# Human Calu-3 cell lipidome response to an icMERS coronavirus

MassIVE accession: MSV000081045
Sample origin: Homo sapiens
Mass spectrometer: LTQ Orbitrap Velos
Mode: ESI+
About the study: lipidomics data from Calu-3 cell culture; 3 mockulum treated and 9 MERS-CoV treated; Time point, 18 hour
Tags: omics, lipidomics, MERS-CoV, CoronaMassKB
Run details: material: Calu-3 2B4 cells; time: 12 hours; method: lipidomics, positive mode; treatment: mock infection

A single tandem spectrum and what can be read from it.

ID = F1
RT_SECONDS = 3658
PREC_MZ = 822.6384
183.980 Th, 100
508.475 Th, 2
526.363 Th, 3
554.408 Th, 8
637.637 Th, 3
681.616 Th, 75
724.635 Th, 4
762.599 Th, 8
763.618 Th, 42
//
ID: Ion formula probably C48H89NO7P+. This scan alone may not settle the call.
